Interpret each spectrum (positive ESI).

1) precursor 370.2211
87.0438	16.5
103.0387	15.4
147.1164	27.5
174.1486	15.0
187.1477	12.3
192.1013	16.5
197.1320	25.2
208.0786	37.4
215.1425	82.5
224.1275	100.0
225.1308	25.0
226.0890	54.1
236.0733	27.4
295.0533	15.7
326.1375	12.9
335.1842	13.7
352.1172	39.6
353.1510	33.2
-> Ion formula probably C19H32NO6+. A better scan would help confirm this. Some main peaks are unassigned, so the spectrum may be mixed. Retention time: 4.4 min.

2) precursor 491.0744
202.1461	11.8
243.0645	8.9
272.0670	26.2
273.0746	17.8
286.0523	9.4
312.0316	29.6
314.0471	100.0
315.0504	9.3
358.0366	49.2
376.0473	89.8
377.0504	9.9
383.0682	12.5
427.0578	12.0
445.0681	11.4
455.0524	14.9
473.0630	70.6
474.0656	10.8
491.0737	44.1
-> Losses from the precursor: H2O to 473.0630, 2 H2O to 455.0524, CH2O2 to 445.0681, CH2O2 + H2O to 427.0578. Candidate ion formulas, none certain: C21H19N2O10S+ 0.42. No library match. Retention time: 4.4 min.

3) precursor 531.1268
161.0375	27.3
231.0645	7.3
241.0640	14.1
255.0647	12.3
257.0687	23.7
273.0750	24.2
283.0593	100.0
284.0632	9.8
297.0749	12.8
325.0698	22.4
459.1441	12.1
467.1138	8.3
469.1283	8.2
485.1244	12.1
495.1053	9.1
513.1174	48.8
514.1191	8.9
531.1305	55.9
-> Losses from the precursor: H2O to 513.1174. No confident formula. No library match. Retention time: 4.4 min.

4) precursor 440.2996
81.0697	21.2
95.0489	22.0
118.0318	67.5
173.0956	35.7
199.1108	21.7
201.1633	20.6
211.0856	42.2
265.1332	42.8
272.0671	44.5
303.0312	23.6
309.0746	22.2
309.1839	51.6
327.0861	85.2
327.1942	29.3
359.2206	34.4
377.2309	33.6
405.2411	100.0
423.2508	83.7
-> C24H42NO6+; most likely C24H38O6 as [M+NH4]+. No structure assigned. Retention time: 4.3 min.

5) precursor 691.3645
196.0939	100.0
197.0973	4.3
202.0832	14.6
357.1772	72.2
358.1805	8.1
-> Ion formula probably C36H52N4NaO8+. Class: Carboxylic acids and derivatives. Retention time: 4.4 min.
Fragment ions: 202.0832 = C10H13NNaO2+; 196.0939 = C8H15NNaO3+

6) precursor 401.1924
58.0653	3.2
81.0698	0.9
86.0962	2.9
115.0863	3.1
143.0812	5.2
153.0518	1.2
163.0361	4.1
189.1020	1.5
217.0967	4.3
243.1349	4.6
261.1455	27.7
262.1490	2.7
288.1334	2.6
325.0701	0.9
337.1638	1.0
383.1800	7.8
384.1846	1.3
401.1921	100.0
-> Small ions: 143.0812 C6H11N2O2+, 115.0863 C5H11N2O+, 86.0962 C5H12N+, 58.0653 C3H8N+. Candidate ion formulas, none certain: C19H25N6O4+ 0.23. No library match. Retention time: 4.3 min.

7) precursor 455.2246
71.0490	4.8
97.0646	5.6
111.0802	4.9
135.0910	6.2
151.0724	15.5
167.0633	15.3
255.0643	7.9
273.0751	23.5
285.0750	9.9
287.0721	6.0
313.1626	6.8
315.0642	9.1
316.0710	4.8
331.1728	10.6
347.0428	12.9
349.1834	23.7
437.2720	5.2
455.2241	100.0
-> C22H32N4NaO5+; most likely C22H32N4O5 as [M+Na]+. No structure assigned. A better scan would help confirm this. Retention time: 4.3 min.
Structure candidates for C22H32N4O5 [M+Na]+, most likely first: 37% CC(C)CC1NC(=O)C(C)N(C)C(=O)CNC(=O)C(C(O)c2ccccc2)N(C)C1=O; 63% other
Fragment ions: 455.2241 = precursor; 349.1834 = C15H26N4NaO4+; 331.1728 = C15H24N4NaO3+; 313.1626 = C15H22N4NaO2+; 285.0750 = C16H13O5+; 273.0751 = C15H13O5+; 255.0643 = C15H11O4+; 151.0724 = C7H12NaO2+; 135.0910 = C8H11N2+; 111.0802 = C7H11O+; 97.0646 = C6H9O+; 71.0490 = C4H7O+

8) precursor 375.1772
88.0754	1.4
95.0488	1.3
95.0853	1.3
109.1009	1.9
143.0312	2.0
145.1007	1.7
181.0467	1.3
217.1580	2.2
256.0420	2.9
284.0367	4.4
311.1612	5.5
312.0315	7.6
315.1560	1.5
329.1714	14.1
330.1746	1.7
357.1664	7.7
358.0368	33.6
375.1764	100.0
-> Ion formula probably C19H28NaO6+. Retention time: 4.4 min.

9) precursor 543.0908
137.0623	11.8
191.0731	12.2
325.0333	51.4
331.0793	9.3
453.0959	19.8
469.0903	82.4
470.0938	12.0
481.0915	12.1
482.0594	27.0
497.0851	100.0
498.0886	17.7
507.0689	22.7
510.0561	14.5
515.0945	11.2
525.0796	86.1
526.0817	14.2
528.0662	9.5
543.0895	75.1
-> C29H19O11+; most likely C29H18O11 as [M+H]+. No structure assigned. Retention time: 4.4 min.
Fragment ions: 543.0895 = precursor; 525.0796 = C29H17O10+ (loss of H2O); 515.0945 = C28H19O10+ (loss of CO); 507.0689 = C29H15O9+ (loss of 2 H2O); 497.0851 = C28H17O9+ (loss of CH2O2); 481.0915 = C28H17O8+ (loss of CH2O3); 469.0903 = C27H17O8+ (loss of C2H2O3); 453.0959 = C27H17O7+ (loss of C2H2O4); 325.0333 = C17H9O7+

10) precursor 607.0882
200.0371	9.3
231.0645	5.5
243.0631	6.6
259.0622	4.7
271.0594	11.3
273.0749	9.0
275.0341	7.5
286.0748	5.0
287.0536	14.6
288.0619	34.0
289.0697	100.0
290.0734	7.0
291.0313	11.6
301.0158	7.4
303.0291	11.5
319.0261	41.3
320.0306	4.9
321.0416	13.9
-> Ion formula probably C30H23O12S+. Retention time: 4.3 min.
Fragment ions: 321.0416 = C15H13O6S+; 319.0261 = C15H11O6S+; 301.0158 = C15H9O5S+; 291.0313 = C14H11O5S+; 289.0697 = C15H13O6+; 288.0619 = C15H12O6+•; 287.0536 = C15H11O6+; 273.0749 = C15H13O5+; 271.0594 = C15H11O5+; 231.0645 = C13H11O4+

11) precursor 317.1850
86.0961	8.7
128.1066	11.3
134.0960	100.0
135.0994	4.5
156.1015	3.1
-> Ion formula probably C18H25N2O3+. Retention time: 4.4 min.
Structure candidates for C18H26N2O4 [M+H-H2O]+, most likely first: 34% Simplicilliumtide H, CCC(C)C(NC(C)=O)C(=O)N(C)C(Cc1ccccc1)C(=O)O; 6% CC(=O)NC(CC(C)C)C(=O)N(C)C(Cc1ccccc1)C(=O)O (in silico); 60% other
Fragment ions: 134.0960 = C9H12N+; 128.1066 = C7H14NO+; 86.0961 = C5H12N+

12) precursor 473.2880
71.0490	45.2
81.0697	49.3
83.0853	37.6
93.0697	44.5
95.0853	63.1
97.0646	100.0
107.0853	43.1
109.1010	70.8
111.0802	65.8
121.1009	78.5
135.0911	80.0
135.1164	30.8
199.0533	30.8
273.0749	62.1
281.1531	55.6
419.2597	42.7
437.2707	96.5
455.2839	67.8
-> Small ions: 135.1164 C10H15+, 135.0911 C8H11N2+, 111.0802 C7H11O+, 109.1010 C8H13+, 107.0853 C8H11+, 97.0646 C6H9O+, 95.0853 C7H11+, 93.0697 C7H9+, 83.0853 C6H11+, 81.0697 C6H9+, 71.0490 C4H7O+. No confident formula. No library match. Retention time: 4.3 min.

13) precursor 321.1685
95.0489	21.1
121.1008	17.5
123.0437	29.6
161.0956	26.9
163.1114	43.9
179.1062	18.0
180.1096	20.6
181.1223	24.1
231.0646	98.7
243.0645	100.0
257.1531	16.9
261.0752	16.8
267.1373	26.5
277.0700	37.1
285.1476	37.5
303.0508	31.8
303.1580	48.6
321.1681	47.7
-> Reads as metal adduct ion. Retention time: 4.3 min.

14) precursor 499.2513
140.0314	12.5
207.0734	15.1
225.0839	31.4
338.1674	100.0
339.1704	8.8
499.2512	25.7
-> Ion formula probably C24H36N4NaO6+. Retention time: 4.3 min.
Fragment ions: 499.2512 = precursor; 338.1674 = C14H25N3NaO5+; 225.0839 = C8H14N2NaO4+; 207.0734 = C8H12N2NaO3+; 140.0314 = C4H7NNaO3+

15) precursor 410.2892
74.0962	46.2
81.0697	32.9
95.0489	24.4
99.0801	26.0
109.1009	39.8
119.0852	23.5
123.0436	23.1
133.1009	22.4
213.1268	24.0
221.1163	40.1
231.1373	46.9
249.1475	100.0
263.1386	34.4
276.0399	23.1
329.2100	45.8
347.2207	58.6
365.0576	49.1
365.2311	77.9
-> Ion formula probably C23H40NO5+. A better scan would help confirm this. Retention time: 4.4 min.
Fragment ions: 365.2311 = C21H33O5+ (loss of C2H7N); 347.2207 = C21H31O4+ (loss of C2H9NO); 329.2100 = C21H29O3+ (loss of C2H11NO2); 249.1475 = C15H21O3+; 221.1163 = C13H17O3+; 213.1268 = C15H17O+; 133.1009 = C10H13+; 123.0436 = C7H7O2+; 119.0852 = C9H11+; 109.1009 = C8H13+; 99.0801 = C6H11O+; 95.0489 = C6H7O+; 81.0697 = C6H9+; 74.0962 = C4H12N+

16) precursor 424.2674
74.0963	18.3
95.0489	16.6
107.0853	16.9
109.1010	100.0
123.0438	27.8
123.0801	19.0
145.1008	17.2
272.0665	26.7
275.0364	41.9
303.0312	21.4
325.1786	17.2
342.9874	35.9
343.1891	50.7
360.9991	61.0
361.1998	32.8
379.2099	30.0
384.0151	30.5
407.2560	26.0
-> C23H38NO6+; most likely C23H34O6 as [M+NH4]+. No structure assigned. Retention time: 4.3 min.
Fragment ions: 379.2099 = C21H31O6+ (loss of C2H7N); 361.1998 = C21H29O5+ (loss of C2H9NO); 343.1891 = C21H27O4+ (loss of C2H11NO2); 325.1786 = C21H25O3+ (loss of C2H13NO3); 145.1008 = C11H13+; 123.0801 = C8H11O+; 123.0438 = C7H7O2+; 109.1010 = C8H13+; 107.0853 = C8H11+; 95.0489 = C6H7O+

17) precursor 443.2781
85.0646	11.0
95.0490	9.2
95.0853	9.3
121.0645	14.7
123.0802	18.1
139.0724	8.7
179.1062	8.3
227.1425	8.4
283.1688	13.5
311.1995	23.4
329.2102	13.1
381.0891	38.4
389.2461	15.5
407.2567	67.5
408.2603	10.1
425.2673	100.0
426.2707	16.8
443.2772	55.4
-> C27H39O5+; most likely C27H38O5 as [M+H]+. No structure assigned. Retention time: 4.3 min.
Fragment ions: 443.2772 = precursor; 425.2673 = C27H37O4+ (loss of H2O); 407.2567 = C27H35O3+ (loss of 2 H2O); 389.2461 = C27H33O2+ (loss of 3 H2O); 329.2102 = C21H29O3+; 311.1995 = C21H27O2+; 283.1688 = C19H23O2+; 227.1425 = C16H19O+; 179.1062 = C11H15O2+; 123.0802 = C8H11O+; 121.0645 = C8H9O+; 95.0853 = C7H11+; 95.0490 = C6H7O+; 85.0646 = C5H9O+

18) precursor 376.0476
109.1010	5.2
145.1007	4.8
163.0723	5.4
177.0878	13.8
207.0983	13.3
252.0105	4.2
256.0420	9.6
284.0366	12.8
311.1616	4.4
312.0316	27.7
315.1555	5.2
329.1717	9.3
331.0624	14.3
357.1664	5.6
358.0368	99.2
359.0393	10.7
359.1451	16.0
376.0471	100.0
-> C17H14NO7S+; most likely C17H13NO7S as [M+H]+. No structure assigned. Retention time: 4.3 min.
Fragment ions: 376.0471 = precursor; 358.0368 = C17H12NO6S+ (loss of H2O); 312.0316 = C16H10NO4S+ (loss of CH2O2 + H2O); 284.0366 = C15H10NO3S+ (loss of C2H4O4); 256.0420 = C14H10NO2S+

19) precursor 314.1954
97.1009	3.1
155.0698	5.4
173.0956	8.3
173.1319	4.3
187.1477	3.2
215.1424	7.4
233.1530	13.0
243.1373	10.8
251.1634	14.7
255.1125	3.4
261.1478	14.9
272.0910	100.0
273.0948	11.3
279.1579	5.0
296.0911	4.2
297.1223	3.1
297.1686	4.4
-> C16H28NO5+; most likely C16H24O5 as [M+NH4]+. No structure assigned. Some main peaks are unassigned, so the spectrum may be mixed. Retention time: 4.3 min.

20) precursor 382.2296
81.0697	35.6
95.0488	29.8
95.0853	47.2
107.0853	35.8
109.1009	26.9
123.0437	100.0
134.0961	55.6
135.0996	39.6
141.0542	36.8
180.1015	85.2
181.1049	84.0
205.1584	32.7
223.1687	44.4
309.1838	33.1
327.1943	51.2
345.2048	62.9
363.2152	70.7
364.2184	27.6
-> C21H33O6+; most likely C21H32O6 as [M+H]+. No structure assigned. What was isolated is the M+1 isotope of that ion. Retention time: 4.4 min.

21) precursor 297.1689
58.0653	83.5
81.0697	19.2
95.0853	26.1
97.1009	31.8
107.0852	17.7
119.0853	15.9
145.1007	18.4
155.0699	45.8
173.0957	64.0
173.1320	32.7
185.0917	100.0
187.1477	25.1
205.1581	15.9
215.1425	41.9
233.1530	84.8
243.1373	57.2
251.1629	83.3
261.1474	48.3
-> C16H25O5+; most likely C16H24O5 as [M+H]+. No structure assigned. Retention time: 4.3 min.
Fragment ions: 261.1474 = C16H21O3+ (loss of 2 H2O); 251.1629 = C15H23O3+ (loss of CH2O2); 243.1373 = C16H19O2+ (loss of 3 H2O); 233.1530 = C15H21O2+ (loss of CH2O2 + H2O); 215.1425 = C15H19O+ (loss of CH6O4); 205.1581 = C14H21O+ (loss of C2H4O4); 187.1477 = C14H19+; 173.1320 = C13H17+; 155.0699 = C8H11O3+; 145.1007 = C11H13+; 119.0853 = C9H11+; 107.0852 = C8H11+; 97.1009 = C7H13+; 95.0853 = C7H11+; 81.0697 = C6H9+

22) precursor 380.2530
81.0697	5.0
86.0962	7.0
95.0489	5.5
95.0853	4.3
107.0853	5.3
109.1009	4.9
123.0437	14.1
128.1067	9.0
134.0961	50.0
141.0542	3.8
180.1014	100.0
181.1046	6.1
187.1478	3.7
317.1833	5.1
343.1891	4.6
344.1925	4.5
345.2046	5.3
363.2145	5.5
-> Ion formula probably C20H34N3O4+. Retention time: 4.4 min.
Fragment ions: 180.1014 = C10H14NO2+; 134.0961 = C9H12N+; 128.1067 = C7H14NO+; 123.0437 = C7H7O2+; 109.1009 = C8H13+; 107.0853 = C8H11+; 95.0853 = C7H11+; 95.0489 = C6H7O+; 86.0962 = C5H12N+; 81.0697 = C6H9+

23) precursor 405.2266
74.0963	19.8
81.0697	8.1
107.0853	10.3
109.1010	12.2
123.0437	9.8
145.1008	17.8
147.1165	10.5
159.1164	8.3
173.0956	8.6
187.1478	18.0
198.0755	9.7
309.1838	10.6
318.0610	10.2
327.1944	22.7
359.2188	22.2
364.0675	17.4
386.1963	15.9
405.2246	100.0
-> C23H33O6+; most likely C23H32O6 as [M+H]+. No structure assigned. Retention time: 4.4 min.
Fragment ions: 405.2246 = precursor; 327.1944 = C21H27O3+ (loss of C2H6O3); 309.1838 = C21H25O2+ (loss of C2H8O4); 187.1478 = C14H19+; 173.0956 = C12H13O+; 159.1164 = C12H15+; 147.1165 = C11H15+; 145.1008 = C11H13+; 123.0437 = C7H7O2+; 109.1010 = C8H13+; 107.0853 = C8H11+; 81.0697 = C6H9+

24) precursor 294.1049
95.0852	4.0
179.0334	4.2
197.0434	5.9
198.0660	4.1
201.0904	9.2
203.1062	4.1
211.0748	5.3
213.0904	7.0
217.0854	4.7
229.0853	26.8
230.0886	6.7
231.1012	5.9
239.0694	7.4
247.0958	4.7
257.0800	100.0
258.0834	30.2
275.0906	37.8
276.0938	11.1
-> [M+H]+ of C15H16O6; best candidate, uncertain: Altenuene, COc1cc(O)c2c(c1)C1=CC(O)C(O)CC1(C)OC2=O. What was isolated is the M+1 isotope of that ion. Retention time: 4.4 min.

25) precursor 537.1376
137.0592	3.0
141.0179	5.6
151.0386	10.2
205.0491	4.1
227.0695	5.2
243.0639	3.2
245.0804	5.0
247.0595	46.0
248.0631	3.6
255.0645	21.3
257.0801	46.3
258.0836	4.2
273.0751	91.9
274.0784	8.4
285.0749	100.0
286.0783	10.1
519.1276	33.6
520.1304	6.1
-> C28H25O11+; most likely C28H24O11 as [M+H]+. No structure assigned. Retention time: 4.4 min.
Fragment ions: 519.1276 = C28H23O10+ (loss of H2O); 285.0749 = C16H13O5+; 273.0751 = C15H13O5+; 257.0801 = C15H13O4+; 255.0645 = C15H11O4+; 247.0595 = C13H11O5+; 245.0804 = C14H13O4+; 227.0695 = C14H11O3+; 205.0491 = C11H9O4+; 151.0386 = C8H7O3+; 141.0179 = C6H5O4+

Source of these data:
Organism: Alternaria
Acquired on: Q Exactive
Study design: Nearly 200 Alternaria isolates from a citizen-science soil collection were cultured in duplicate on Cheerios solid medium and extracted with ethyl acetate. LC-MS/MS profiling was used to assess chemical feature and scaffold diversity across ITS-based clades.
Material: fungal culture extract
Extract: ethyl acetate
Time: 3 weeks
Method: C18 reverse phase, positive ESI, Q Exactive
Dataset: Chemical and Genetic Fungal Diversity
